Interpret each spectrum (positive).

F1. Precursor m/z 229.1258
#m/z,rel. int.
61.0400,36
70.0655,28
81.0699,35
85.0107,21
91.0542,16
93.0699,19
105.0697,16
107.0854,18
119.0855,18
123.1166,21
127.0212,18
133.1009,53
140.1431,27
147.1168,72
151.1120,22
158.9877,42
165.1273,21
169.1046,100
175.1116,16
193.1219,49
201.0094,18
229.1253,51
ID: Neutral losses: C2H4O2 to 169.1046. By mass alone: 165.1273 C11H17O+, 151.1120 C10H15O+, 123.1166 C9H15+, 107.0854 C8H11+, 93.0699 C7H9+, 81.0699 C6H9+, 70.0655 C4H8N+. Possible markers: 70.0655 (proline immonium). It comes off at 268 s.

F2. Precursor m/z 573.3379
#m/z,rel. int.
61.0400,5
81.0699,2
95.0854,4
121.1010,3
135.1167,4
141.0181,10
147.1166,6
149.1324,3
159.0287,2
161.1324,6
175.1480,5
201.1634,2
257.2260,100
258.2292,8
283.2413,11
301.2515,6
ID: By mass alone: 161.1324 C12H17+, 147.1166 C11H15+. Tentative formulas, best first: C28H49N2O10+ (100% of fragment height). It comes off at 269 s.

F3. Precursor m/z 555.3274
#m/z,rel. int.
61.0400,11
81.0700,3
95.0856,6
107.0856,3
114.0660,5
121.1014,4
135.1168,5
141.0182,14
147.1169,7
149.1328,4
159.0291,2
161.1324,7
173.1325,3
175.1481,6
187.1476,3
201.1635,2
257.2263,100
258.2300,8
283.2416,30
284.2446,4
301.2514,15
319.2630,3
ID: By mass alone: 161.1324 C12H17+, 147.1169 C11H15+, 135.1168 C10H15+, 95.0856 C7H11+. Tentative formulas, best first: C28H47N2O9+ (96% of fragment height). It comes off at 270 s.

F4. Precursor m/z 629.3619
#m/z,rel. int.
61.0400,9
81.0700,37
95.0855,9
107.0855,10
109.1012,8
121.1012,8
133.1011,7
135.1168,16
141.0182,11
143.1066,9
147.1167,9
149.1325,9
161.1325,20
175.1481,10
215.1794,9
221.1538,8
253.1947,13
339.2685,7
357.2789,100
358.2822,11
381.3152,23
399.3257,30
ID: By mass alone: 161.1325 C12H17+, 149.1325 C11H17+, 147.1167 C11H15+, 143.1066 C8H15O2+, 135.1168 C10H15+, 133.1011 C10H13+, 121.1012 C9H13+, 109.1012 C8H13+, 107.0855 C8H11+, 95.0855 C7H11+, 81.0700 C6H9+. Tentative formulas, best first: C31H53N2O11+ (100% of fragment height). It comes off at 271 s.

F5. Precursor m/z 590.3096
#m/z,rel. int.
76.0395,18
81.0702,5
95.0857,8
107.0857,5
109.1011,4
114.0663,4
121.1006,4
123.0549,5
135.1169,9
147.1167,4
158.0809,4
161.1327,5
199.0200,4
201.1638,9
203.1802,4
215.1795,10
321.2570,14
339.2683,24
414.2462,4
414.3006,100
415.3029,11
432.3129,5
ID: By mass alone: 135.1169 C10H15+, 95.0857 C7H11+, 76.0395 C2H6NO2+. Tentative formulas, best first: C27H48N3O9S+ (100% of fragment height). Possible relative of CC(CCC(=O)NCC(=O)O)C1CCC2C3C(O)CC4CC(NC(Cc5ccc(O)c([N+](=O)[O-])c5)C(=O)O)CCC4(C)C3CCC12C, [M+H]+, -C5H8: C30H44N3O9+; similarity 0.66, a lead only. It comes off at 272 s.

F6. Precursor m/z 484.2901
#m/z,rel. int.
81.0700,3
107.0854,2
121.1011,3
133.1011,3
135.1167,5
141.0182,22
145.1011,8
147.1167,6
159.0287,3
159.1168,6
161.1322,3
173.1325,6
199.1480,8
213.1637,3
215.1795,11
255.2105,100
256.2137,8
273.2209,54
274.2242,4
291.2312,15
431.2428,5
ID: [M+NH4]+ of C25H38O8; probably Androsterone glucuronide, CC12CCC3C(CCC4CC(OC5OC(C(=O)O)C(O)C(O)C5O)CCC43C)C1CCC2=O or a near isomer. Class: Steroids and steroid derivatives. (p = 0.75). It comes off at 273 s.
Chance of each structure for C25H38O8 [M+NH4]+: Androsterone glucuronide, CC12CCC3C(CCC4CC(OC5OC(C(=O)O)C(O)C(O)C5O)CCC43C)C1CCC2=O 75%; 5alpha-dihydrotestosterone 17-O-(beta-glucuronate), CC12CCC(=O)CC1CCC1C2CCC2(C)C(OC3OC(C(=O)O)C(O)C(O)C3O)CCC12 5%; other 20%
Peaks: 135.1167 C10H15+; 141.0182 C6H5O4+; 145.1011 C11H13+; 147.1167 C11H15+; 159.1168 C12H15+; 173.1325 C13H17+; 199.1480 C15H19+; 215.1795 C16H23+; 255.2105 C19H27+; 273.2209 C19H29O+; 291.2312 C19H31O2+; 431.2428 C25H35O6+ (loss of 2 H2O + NH3)

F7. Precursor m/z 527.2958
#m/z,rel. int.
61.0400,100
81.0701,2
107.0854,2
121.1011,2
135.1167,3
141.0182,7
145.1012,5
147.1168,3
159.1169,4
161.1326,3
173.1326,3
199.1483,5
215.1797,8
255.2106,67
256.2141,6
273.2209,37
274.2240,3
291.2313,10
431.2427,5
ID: Tentative formulas, best first: C26H43N2O9+ (100% of fragment height). It comes off at 273 s.

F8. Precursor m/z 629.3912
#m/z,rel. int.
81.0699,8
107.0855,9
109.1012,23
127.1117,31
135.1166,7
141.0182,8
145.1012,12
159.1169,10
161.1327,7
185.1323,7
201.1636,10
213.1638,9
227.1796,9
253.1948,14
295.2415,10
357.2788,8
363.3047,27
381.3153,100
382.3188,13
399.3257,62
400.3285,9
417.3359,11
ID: C33H57O11+; most likely C33H56O11 as [M+H]+. No structure assigned. Class: Steroids and steroid derivatives. (p = 0.93). It comes off at 273 s.
Peaks: 81.0699 C6H9+; 107.0855 C8H11+; 109.1012 C8H13+; 127.1117 C8H15O+; 135.1166 C10H15+; 141.0182 C6H5O4+; 145.1012 C11H13+; 159.1169 C12H15+; 161.1327 C12H17+; 185.1323 C14H17+; 201.1636 C15H21+; 213.1638 C16H21+; 227.1796 C17H23+; 253.1948 C19H25+; 295.2415 C22H31+; 357.2788 C24H37O2+; 399.3257 C27H43O2+; 417.3359 C27H45O3+

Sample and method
Species: Homo sapiens
Mass spectrometer: Q Exactive
Clinical group: type 1 diabetes, overweight
Method: C18 RP-UHPLC, positive mode, Q Exactive
Material: urine
Study: IIN - Seed Urine Data
Repository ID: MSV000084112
